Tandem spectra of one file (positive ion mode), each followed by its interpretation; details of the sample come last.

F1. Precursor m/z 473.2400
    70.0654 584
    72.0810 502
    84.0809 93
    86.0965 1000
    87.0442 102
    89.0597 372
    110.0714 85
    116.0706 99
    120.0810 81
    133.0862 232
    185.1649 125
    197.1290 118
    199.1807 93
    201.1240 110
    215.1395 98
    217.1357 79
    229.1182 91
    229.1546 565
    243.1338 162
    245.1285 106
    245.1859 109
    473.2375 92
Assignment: Ion formula probably C24H33N4O6+. The call may need more than this one scan. (p = 0.61). Elutes at 2.9 min.
Annotated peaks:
- m/z 70.0654 C4H8N+
- m/z 72.0810 C4H10N+
- m/z 84.0809 C5H10N+
- m/z 86.0965 C5H12N+
- m/z 87.0442 C4H7O2+
- m/z 110.0714 C5H8N3+
- m/z 116.0706 C5H10NO2+
- m/z 120.0810 C8H10N+
- m/z 185.1649 C10H21N2O+
- m/z 197.1290 C10H17N2O2+
- m/z 199.1807 C11H23N2O+
- m/z 201.1240 C9H17N2O3+
- m/z 215.1395 C10H19N2O3+
- m/z 229.1182 C10H17N2O4+
- m/z 229.1546 C11H21N2O3+
- m/z 243.1338 C11H19N2O4+
- m/z 245.1285 C14H17N2O2+
- m/z 245.1859 C12H25N2O3+
- m/z 473.2375 C24H33N4O6+ precursor

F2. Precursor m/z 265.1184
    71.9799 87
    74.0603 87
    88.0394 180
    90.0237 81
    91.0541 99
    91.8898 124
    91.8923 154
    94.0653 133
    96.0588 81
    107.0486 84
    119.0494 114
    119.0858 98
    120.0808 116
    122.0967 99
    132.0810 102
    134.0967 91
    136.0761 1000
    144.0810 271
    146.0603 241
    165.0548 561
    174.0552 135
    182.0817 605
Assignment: Likely formula C13H16N2O4 ([M+H]+, ion C13H17N2O4+). (p = 0.81). Elutes at 2.9 min.
Annotated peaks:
- m/z 74.0603 C3H8NO+ loss of C10H9NO3
- m/z 88.0394 C3H6NO2+ loss of C10H11NO2
- m/z 91.0541 C7H7+ loss of C6H10N2O4
- m/z 94.0653 C6H8N+ loss of C7H9NO4
- m/z 107.0486 C7H7O+ loss of C6H10N2O3
- m/z 119.0494 C8H7O+ loss of C5H10N2O3
- m/z 119.0858 C9H11+ loss of C4H6N2O4
- m/z 120.0808 C8H10N+ loss of C5H7NO4
- m/z 122.0967 C8H12N+ loss of C5H5NO4
- m/z 132.0810 C9H10N+ loss of C4H7NO4
- m/z 134.0967 C9H12N+ loss of C4H5NO4
- m/z 136.0761 C8H10NO+ loss of C5H7NO3
- m/z 144.0810 C10H10N+ loss of C3H7NO4
- m/z 146.0603 C9H8NO+ loss of C4H9NO3
- m/z 165.0548 C9H9O3+ loss of C4H8N2O
- m/z 174.0552 C10H8NO2+ loss of C3H9NO2
- m/z 182.0817 C9H12NO3+ loss of C4H5NO

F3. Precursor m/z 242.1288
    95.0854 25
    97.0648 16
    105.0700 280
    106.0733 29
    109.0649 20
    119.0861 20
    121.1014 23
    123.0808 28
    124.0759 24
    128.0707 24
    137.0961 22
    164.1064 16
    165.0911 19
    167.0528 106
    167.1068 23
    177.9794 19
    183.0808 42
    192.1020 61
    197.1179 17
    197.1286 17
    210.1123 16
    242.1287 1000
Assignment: Likely formula C14H15N3O ([M+H]+, ion C14H16N3O+). (p = 0.80). Elutes at 2.9 min.
Annotated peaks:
- m/z 95.0854 C7H11+ loss of C7H5N3O
- m/z 97.0648 C6H9O+ loss of C8H7N3
- m/z 105.0700 C8H9+ loss of C6H7N3O
- m/z 109.0649 C7H9O+ loss of C7H7N3
- m/z 119.0861 C9H11+ loss of C5H5N3O
- m/z 121.1014 C9H13+ loss of C5H3N3O
- m/z 123.0808 C8H11O+ loss of C6H5N3
- m/z 124.0759 C7H10NO+ loss of C7H6N2
- m/z 137.0961 C9H13O+ loss of C5H3N3
- m/z 164.1064 C10H14NO+ loss of C4H2N2
- m/z 183.0808 C13H11O+ loss of CH5N3
- m/z 242.1287 C14H16N3O+ precursor

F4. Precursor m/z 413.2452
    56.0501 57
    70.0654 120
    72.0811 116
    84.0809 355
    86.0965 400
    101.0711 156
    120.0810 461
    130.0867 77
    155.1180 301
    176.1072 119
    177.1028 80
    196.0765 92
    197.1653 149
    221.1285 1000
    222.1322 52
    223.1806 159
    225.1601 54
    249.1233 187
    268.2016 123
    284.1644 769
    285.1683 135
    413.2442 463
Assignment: Fragments with one fitting formula: 155.1180 C8H15N2O+, 130.0867 C6H12NO2+, 120.0810 C8H10N+, 101.0711 C4H9N2O+, 86.0965 C5H12N+, 84.0809 C5H10N+, 72.0811 C4H10N+, 70.0654 C4H8N+, 56.0501 C3H6N+. Often a marker: 120.0810 (phenylalanine immonium), 86.0965 (leucine or isoleucine immonium), 84.0809 (lysine or pipecolate immonium); isomers are possible. No confident formula. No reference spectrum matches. Elutes at 2.9 min.

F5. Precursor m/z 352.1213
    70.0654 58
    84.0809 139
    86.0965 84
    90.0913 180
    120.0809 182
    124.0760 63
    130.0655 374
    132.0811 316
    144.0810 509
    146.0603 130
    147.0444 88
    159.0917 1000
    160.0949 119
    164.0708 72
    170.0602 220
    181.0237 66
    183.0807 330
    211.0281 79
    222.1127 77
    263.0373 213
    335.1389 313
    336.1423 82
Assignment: Formula candidates: C20H19ClN3O+ (77% of fragment height). Top candidate: [M+H]+ of C20H18ClN3O. If C20H19ClN3O+: fragments: 263.0373 C16H8ClN2+, 183.0807 C13H11O+, 170.0602 C11H8NO+, 159.0917 C10H11N2+, 146.0603 C9H8NO+, 144.0810 C10H10N+, 132.0811 C9H10N+, 130.0655 C9H8N+, 124.0760 C7H10NO+, 120.0809 C8H10N+, 90.0913 C4H12NO+, 86.0965 C5H12N+, 84.0809 C5H10N+, 70.0654 C4H8N+. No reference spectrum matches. Elutes at 2.9 min.

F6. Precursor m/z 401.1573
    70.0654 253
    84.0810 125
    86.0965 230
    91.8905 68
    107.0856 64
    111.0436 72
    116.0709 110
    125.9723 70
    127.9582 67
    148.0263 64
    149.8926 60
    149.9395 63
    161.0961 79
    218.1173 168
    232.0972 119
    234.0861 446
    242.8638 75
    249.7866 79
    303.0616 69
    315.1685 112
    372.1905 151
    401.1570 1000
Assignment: Fragments with one fitting formula: 116.0709 C5H10NO2+, 107.0856 C8H11+, 86.0965 C5H12N+, 84.0810 C5H10N+, 70.0654 C4H8N+. Often a marker: 86.0965 (leucine or isoleucine immonium), 84.0810 (lysine or pipecolate immonium), 70.0654 (proline immonium); isomers are possible. No confident formula. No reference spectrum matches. Elutes at 3.1 min.

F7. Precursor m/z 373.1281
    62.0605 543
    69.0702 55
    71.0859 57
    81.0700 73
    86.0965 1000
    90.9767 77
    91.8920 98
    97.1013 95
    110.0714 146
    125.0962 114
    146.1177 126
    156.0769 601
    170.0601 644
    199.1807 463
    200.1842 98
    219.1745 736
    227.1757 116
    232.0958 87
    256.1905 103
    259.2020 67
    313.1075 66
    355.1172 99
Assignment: Fragments with one fitting formula: 156.0769 C6H10N3O2+, 146.1177 C7H16NO2+, 125.0962 C8H13O+, 110.0714 C5H8N3+, 97.1013 C7H13+, 86.0965 C5H12N+, 81.0700 C6H9+, 71.0859 C5H11+, 69.0702 C5H9+, 62.0605 C2H8NO+. Often a marker: 86.0965 (leucine or isoleucine immonium); isomers are possible. No confident formula. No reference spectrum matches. Elutes at 3.3 min.

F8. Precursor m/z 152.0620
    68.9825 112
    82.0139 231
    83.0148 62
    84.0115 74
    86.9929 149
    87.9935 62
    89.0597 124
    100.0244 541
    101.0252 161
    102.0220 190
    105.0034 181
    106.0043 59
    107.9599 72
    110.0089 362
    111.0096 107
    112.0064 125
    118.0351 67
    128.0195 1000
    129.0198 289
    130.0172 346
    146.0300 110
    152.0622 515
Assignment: Fragments with one fitting formula: 89.0597 C4H9O2+. No confident formula. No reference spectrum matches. Elutes at 3.4 min.

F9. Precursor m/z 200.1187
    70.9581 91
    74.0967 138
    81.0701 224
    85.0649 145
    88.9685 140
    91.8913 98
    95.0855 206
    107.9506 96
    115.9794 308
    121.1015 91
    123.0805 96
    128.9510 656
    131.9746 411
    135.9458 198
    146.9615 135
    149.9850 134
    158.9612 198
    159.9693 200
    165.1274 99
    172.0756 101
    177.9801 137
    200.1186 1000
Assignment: Fragments with one fitting formula: 165.1274 C11H17O+, 123.0805 C8H11O+, 121.1015 C9H13+, 95.0855 C7H11+, 81.0701 C6H9+, 74.0967 C4H12N+. No confident formula. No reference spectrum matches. Elutes at 3.5 min.

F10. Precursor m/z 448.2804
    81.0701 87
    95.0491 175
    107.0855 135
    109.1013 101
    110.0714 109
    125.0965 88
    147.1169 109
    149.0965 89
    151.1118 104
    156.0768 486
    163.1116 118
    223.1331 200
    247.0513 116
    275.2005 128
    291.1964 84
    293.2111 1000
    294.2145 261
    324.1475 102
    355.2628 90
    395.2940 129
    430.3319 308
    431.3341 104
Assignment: Ion formula probably C24H38N3O5+. This scan alone may not settle the call. (p = 0.76). Elutes at 3.6 min.
Annotated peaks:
- m/z 81.0701 C6H9+
- m/z 95.0491 C6H7O+
- m/z 107.0855 C8H11+
- m/z 109.1013 C8H13+
- m/z 110.0714 C5H8N3+
- m/z 125.0965 C8H13O+
- m/z 147.1169 C11H15+
- m/z 149.0965 C10H13O+
- m/z 151.1118 C10H15O+
- m/z 156.0768 C6H10N3O2+
- m/z 163.1116 C11H15O+
- m/z 223.1331 C13H19O3+
- m/z 275.2005 C18H27O2+ loss of C6H11N3O3
- m/z 291.1964 C18H27O3+ loss of C6H11N3O2
- m/z 293.2111 C18H29O3+ loss of C6H9N3O2

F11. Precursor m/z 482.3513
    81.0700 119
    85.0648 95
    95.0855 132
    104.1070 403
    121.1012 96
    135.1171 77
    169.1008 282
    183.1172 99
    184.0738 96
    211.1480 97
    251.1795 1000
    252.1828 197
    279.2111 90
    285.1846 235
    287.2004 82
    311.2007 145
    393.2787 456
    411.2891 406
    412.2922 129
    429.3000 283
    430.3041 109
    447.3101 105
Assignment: Fragments with one fitting formula: 169.1008 C13H13+, 135.1171 C10H15+, 121.1012 C9H13+, 104.1070 C5H14NO+, 95.0855 C7H11+, 85.0648 C5H9O+, 81.0700 C6H9+. Often a marker: 104.1070 (choline); isomers are possible. No confident formula. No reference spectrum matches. Elutes at 4.0 min.

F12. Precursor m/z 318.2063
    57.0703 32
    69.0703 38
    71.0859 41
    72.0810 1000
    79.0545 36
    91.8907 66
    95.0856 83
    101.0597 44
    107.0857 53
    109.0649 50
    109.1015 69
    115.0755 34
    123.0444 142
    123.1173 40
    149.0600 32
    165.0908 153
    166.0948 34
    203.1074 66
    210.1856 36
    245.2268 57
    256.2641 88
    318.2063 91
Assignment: Ion formula probably C19H28NO3+. (p = 0.88). Elutes at 4.4 min.
Annotated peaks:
- m/z 71.0859 C5H11+
- m/z 72.0810 C4H10N+
- m/z 95.0856 C7H11+
- m/z 101.0597 C5H9O2+
- m/z 107.0857 C8H11+
- m/z 109.0649 C7H9O+
- m/z 109.1015 C8H13+
- m/z 123.0444 C7H7O2+ loss of C12H21NO
- m/z 165.0908 C10H13O2+ loss of C9H15NO
- m/z 203.1074 C13H15O2+ loss of C6H13NO
- m/z 318.2063 C19H28NO3+ precursor

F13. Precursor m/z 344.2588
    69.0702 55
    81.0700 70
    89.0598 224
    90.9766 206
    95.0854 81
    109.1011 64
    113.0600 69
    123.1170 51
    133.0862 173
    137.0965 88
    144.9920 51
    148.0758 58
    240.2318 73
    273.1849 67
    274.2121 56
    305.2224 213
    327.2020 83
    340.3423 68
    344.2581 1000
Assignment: Ion formula probably C22H34NO2+. (p = 0.67). Elutes at 4.5 min.
Annotated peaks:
- m/z 69.0702 C5H9+
- m/z 81.0700 C6H9+
- m/z 95.0854 C7H11+
- m/z 109.1011 C8H13+
- m/z 113.0600 C6H9O2+
- m/z 123.1170 C9H15+
- m/z 137.0965 C9H13O+
- m/z 148.0758 C9H10NO+ loss of C13H24O
- m/z 240.2318 C15H30NO+ loss of C7H4O
- m/z 273.1849 C18H25O2+ loss of C4H9N
- m/z 344.2581 C22H34NO2+ precursor

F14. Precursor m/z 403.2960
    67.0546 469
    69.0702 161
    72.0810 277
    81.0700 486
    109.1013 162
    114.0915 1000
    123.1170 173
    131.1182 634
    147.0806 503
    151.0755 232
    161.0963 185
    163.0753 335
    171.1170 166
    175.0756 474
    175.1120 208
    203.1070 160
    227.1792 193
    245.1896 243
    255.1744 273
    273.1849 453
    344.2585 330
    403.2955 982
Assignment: Ion formula probably C24H39N2O3+. (p = 0.52). Elutes at 4.7 min.
Annotated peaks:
- m/z 67.0546 C5H7+
- m/z 69.0702 C5H9+
- m/z 72.0810 C4H10N+
- m/z 81.0700 C6H9+
- m/z 109.1013 C8H13+
- m/z 114.0915 C6H12NO+
- m/z 123.1170 C9H15+
- m/z 131.1182 C6H15N2O+
- m/z 147.0806 C10H11O+
- m/z 151.0755 C9H11O2+
- m/z 161.0963 C11H13O+
- m/z 163.0753 C10H11O2+
- m/z 171.1170 C13H15+
- m/z 175.0756 C11H11O2+
- m/z 175.1120 C12H15O+
- m/z 203.1070 C13H15O2+
- m/z 227.1792 C17H23+ loss of C7H16N2O3
- m/z 245.1896 C17H25O+ loss of C7H14N2O2
- m/z 255.1744 C18H23O+ loss of C6H16N2O2
- m/z 273.1849 C18H25O2+ loss of C6H14N2O
- m/z 344.2585 C22H34NO2+ loss of C2H5NO
- m/z 403.2955 C24H39N2O3+ precursor

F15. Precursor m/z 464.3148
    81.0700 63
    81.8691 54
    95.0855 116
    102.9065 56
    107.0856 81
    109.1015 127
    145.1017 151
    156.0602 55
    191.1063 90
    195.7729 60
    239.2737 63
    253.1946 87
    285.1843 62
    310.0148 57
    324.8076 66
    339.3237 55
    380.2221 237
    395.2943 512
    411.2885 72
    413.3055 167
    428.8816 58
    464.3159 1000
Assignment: Fragments with one fitting formula: 145.1017 C11H13+, 109.1015 C8H13+, 107.0856 C8H11+, 95.0855 C7H11+, 81.0700 C6H9+. Formula candidates: C30H42NO3+ (73% of fragment height). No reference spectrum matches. Elutes at 4.9 min.

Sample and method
Sample origin: Homo sapiens
Mass spectrometer: Q Exactive
Preparation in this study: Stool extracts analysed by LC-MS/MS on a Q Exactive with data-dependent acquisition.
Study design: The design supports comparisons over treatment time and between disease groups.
Sample: material: feces; time: week 1; clinical group: inflammatory bowel disease
Study: Untargeted Metabolomics Samples UCSD
Keywords: untargeted metabolomics, LCMS
Accession: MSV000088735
